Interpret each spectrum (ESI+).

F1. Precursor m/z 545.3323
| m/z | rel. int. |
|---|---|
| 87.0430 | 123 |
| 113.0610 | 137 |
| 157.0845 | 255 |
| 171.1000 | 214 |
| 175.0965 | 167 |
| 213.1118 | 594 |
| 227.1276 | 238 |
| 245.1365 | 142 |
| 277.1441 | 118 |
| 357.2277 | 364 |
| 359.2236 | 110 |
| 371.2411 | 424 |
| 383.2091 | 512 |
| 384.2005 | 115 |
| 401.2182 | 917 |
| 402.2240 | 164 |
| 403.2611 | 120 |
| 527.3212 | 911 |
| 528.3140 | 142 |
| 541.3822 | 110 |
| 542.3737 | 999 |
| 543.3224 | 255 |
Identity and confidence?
Best ion formula, uncertain: C28H49O10+. A better scan would help confirm this. Elutes at 359 s.

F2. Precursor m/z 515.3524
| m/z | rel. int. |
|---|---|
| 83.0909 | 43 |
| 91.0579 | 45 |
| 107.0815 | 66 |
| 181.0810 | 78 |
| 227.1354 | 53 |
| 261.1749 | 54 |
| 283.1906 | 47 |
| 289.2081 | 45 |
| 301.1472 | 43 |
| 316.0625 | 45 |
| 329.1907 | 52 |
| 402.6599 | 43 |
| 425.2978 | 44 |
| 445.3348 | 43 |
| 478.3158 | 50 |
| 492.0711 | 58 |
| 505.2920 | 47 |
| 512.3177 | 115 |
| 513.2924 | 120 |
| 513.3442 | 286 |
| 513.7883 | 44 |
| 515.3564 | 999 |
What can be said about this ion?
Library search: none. No confident formula. Low-mass fragments fit 107.0815 C3H11N2O2+. Elutes at 331 s.

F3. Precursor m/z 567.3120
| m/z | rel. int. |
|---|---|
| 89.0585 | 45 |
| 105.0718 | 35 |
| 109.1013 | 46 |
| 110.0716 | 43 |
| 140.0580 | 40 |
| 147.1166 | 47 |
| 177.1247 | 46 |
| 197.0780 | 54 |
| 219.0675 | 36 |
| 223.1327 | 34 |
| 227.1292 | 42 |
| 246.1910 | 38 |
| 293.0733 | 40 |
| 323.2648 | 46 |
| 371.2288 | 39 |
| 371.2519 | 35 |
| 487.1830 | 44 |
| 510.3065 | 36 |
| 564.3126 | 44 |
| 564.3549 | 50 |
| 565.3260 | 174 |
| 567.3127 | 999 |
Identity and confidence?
Best ion formula, uncertain: C28H48NaO10+. Another ion of the same compound would help confirm this. Elutes at 358 s.

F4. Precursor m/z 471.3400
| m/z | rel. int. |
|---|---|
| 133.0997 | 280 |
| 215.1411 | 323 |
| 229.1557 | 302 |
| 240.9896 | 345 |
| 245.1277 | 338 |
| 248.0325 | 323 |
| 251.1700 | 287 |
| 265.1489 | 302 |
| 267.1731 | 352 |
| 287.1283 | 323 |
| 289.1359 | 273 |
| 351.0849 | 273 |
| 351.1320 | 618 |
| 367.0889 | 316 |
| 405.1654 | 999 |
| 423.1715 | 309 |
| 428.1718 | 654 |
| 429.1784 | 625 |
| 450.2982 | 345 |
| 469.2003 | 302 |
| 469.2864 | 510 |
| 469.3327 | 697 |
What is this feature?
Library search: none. No confident formula. Elutes at 323 s.

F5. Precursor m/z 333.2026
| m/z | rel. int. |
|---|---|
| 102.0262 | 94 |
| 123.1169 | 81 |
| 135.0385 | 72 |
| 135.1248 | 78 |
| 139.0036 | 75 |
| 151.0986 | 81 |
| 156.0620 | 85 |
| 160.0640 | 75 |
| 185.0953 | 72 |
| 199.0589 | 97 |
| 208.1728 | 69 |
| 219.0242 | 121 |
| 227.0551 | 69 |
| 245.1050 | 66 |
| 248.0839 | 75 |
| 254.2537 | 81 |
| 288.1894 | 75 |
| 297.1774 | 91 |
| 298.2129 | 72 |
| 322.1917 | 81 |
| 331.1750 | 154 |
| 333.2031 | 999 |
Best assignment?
Best ion formula, uncertain: C18H30NaO4+. Another ion of the same compound would help confirm this. Elutes at 327 s.

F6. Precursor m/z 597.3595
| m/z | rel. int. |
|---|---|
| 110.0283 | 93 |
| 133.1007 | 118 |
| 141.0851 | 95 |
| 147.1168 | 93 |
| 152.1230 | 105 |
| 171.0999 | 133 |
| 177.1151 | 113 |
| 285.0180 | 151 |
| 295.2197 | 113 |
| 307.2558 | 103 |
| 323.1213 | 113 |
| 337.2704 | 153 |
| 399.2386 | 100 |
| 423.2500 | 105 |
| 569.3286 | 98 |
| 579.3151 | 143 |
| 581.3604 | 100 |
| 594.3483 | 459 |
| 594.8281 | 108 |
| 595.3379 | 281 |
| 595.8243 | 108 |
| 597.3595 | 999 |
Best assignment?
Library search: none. No confident formula. Neutral losses: C2H4 to 569.3286. Low-mass fragments fit 147.1168 C11H15+, 133.1007 C10H13+. Elutes at 335 s.

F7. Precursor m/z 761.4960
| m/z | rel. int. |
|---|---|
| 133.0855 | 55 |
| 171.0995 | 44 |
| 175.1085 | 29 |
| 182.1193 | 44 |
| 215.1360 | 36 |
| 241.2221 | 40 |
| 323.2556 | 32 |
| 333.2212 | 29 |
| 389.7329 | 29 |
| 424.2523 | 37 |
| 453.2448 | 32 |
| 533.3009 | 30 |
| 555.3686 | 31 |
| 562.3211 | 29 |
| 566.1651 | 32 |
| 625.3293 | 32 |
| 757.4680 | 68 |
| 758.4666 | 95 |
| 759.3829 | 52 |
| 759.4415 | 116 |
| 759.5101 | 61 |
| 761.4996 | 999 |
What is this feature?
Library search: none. No confident formula. Low-mass fragments fit 133.0855 C6H13O3+. Often a marker: 133.0855 (polyethylene glycol unit); isomers are possible. Elutes at 364 s.

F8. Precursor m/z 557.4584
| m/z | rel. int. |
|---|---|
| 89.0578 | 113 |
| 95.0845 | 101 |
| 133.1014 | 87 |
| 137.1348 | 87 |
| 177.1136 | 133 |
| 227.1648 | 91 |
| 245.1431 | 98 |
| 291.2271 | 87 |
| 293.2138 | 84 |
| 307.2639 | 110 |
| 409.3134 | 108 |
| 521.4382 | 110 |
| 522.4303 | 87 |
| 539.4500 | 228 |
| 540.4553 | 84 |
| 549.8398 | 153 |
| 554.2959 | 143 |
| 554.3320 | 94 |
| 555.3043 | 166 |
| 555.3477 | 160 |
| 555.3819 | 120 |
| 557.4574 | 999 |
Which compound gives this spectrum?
The ion is C36H61O4+. A better scan would help confirm this. Elutes at 345 s.

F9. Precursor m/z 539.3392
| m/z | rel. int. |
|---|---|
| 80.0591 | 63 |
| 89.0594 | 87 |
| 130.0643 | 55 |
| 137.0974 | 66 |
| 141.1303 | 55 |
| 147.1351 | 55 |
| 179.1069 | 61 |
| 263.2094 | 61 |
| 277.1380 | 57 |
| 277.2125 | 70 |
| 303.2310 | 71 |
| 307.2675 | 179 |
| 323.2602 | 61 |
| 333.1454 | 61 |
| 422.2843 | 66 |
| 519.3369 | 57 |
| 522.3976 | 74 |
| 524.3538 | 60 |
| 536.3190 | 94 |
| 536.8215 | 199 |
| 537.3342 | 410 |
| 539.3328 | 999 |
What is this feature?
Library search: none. No confident formula. Low-mass fragments fit 130.0643 C9H8N+, 89.0594 C4H9O2+. Often a marker: 89.0594 (polyethylene glycol unit); isomers are possible. Elutes at 349 s.

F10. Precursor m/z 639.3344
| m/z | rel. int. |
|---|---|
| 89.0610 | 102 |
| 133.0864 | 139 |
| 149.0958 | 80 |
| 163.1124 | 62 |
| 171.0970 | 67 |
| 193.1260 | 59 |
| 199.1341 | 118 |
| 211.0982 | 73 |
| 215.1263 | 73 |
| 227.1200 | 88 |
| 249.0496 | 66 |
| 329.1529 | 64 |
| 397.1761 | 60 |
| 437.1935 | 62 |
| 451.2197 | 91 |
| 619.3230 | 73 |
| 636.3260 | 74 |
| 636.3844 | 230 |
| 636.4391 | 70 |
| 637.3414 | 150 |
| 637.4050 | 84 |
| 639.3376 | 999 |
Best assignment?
Best ion formula, uncertain: C31H52NaO12+. A better scan would help confirm this. Elutes at 315 s.

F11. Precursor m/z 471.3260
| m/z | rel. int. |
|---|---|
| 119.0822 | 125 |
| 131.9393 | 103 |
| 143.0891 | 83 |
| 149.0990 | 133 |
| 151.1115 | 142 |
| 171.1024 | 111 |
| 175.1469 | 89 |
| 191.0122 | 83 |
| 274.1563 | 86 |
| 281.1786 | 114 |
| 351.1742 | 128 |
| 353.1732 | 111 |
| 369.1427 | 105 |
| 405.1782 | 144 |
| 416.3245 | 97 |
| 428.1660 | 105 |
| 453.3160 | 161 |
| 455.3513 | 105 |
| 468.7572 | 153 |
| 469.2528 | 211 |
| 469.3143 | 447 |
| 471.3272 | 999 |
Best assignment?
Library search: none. No confident formula. Neutral losses: H2O to 453.3160. Low-mass fragments fit 151.1115 C10H15O+. Elutes at 331 s.

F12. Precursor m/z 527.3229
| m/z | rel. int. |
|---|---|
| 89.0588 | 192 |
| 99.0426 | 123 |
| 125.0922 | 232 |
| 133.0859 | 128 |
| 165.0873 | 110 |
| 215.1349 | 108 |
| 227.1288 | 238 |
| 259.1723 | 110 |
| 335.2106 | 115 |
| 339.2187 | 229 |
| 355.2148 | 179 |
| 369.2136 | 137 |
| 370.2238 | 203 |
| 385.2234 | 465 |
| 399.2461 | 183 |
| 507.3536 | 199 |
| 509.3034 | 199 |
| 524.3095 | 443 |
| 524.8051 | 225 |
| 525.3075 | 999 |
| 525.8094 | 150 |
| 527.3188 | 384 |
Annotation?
Best ion formula, uncertain: C28H47O9+. A better scan would help confirm this. Elutes at 308 s.

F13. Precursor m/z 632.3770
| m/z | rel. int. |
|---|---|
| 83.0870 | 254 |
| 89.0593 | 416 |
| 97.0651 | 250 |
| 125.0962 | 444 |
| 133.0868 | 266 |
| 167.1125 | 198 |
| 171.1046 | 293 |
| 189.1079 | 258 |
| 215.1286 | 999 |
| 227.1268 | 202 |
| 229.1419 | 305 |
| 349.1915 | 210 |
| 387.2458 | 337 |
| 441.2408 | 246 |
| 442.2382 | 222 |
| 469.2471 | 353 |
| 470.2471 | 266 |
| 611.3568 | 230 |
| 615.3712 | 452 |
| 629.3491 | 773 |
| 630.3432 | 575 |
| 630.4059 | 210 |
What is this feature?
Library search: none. No confident formula. Low-mass fragments fit 125.0962 C8H13O+, 97.0651 C6H9O+, 89.0593 C4H9O2+. Often a marker: 89.0593 (polyethylene glycol unit); isomers are possible. Elutes at 310 s.

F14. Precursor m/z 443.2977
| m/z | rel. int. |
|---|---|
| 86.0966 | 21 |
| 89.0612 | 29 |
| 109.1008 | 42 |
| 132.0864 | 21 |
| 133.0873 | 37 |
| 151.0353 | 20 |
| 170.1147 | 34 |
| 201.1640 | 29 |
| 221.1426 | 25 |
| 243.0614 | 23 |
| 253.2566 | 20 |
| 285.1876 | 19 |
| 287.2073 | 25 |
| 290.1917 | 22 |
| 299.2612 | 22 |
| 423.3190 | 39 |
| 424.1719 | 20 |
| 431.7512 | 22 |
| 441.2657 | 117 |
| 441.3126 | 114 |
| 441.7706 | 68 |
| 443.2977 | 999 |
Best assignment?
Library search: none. No confident formula. Low-mass fragments fit 109.1008 C8H13+, 86.0966 C5H12N+. Often a marker: 86.0966 (leucine or isoleucine immonium); isomers are possible. Elutes at 368 s.

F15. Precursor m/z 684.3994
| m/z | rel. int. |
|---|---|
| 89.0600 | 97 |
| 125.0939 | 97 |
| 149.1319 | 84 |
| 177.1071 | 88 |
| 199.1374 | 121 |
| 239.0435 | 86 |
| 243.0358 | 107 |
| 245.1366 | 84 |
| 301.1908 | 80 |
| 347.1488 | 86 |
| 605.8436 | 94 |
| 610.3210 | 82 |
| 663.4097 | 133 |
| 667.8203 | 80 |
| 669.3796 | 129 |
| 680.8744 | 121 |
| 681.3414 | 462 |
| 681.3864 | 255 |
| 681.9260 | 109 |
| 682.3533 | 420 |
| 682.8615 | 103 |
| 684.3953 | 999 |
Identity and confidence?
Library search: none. No confident formula. Low-mass fragments fit 149.1319 C11H17+, 89.0600 C4H9O2+. Often a marker: 89.0600 (polyethylene glycol unit); isomers are possible. Elutes at 298 s.

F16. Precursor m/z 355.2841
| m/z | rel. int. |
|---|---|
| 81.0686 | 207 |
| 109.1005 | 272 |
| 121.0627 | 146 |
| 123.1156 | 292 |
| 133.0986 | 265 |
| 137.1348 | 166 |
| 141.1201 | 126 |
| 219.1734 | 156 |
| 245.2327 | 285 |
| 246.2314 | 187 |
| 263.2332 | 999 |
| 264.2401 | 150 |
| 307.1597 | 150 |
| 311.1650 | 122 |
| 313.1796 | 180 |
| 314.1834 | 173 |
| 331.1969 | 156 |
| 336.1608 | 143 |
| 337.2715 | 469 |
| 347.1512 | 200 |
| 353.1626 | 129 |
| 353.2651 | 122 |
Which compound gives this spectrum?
Best ion formula, uncertain: C21H39O4+. Much of the strong signal is not assigned to this ion. Elutes at 326 s.

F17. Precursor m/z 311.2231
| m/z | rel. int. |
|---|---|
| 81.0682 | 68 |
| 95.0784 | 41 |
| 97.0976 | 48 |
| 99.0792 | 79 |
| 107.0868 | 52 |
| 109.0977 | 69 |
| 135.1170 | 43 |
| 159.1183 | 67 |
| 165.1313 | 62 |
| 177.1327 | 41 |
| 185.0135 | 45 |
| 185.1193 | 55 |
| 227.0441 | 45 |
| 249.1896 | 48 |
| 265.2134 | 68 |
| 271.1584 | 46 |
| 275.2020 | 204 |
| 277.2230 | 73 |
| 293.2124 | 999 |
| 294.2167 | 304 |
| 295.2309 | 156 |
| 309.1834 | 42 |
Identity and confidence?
The ion is C18H31O4+. A better scan would help confirm this. Elutes at 327 s.

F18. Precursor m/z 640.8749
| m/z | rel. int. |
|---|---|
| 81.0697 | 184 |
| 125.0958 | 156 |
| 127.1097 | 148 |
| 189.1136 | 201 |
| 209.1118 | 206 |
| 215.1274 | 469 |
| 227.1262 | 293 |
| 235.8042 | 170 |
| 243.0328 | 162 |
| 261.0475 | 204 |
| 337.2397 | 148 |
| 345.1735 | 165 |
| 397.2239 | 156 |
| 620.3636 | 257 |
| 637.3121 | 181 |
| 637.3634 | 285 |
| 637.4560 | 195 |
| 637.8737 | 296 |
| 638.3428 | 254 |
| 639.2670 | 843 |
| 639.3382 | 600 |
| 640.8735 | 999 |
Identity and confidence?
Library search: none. No confident formula. Low-mass fragments fit 125.0958 C8H13O+, 81.0697 C6H9+. Elutes at 296 s.

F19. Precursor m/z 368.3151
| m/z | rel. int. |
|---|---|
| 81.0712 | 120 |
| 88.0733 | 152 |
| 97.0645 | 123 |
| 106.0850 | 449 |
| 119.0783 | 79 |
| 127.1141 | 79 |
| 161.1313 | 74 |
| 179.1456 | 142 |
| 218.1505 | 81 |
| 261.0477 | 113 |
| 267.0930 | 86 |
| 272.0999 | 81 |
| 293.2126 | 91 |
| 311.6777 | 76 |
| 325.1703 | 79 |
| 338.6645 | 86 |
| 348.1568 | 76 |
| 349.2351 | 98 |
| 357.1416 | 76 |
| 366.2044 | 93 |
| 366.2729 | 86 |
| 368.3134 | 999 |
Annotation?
The ion is C22H42NO3+. A better scan would help confirm this. Elutes at 307 s.

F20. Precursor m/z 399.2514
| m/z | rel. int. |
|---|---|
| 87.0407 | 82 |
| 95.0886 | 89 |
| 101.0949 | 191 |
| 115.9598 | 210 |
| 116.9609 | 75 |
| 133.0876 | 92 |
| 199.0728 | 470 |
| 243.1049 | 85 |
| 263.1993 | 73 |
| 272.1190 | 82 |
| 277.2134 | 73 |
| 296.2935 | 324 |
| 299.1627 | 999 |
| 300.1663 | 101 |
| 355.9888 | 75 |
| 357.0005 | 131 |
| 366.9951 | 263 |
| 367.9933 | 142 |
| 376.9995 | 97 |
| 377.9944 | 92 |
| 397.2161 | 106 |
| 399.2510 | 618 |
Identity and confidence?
Best ion formula, uncertain: C18H40O7P+. Elutes at 355 s.

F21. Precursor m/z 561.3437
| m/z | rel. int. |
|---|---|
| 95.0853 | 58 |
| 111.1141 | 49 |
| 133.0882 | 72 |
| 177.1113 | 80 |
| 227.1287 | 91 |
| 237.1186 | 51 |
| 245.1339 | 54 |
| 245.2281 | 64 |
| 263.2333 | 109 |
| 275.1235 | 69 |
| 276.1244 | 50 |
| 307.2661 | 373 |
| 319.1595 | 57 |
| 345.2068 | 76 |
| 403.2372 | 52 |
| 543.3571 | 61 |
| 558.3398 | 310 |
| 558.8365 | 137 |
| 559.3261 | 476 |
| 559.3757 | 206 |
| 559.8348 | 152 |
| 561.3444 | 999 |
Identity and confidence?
Best ion formula, uncertain: C32H49O8+. A better scan would help confirm this. Elutes at 348 s.

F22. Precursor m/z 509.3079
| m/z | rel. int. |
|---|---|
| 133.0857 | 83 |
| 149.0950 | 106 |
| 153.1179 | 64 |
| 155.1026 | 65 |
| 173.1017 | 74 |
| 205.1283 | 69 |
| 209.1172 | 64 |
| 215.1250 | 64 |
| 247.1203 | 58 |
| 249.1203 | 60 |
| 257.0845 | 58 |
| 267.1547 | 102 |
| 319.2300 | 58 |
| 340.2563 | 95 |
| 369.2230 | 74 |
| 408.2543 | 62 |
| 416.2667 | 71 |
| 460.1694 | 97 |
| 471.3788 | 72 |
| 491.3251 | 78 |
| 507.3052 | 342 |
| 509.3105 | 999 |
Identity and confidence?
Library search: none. No confident formula. Low-mass fragments fit 133.0857 C6H13O3+. Often a marker: 133.0857 (polyethylene glycol unit); isomers are possible. Elutes at 334 s.
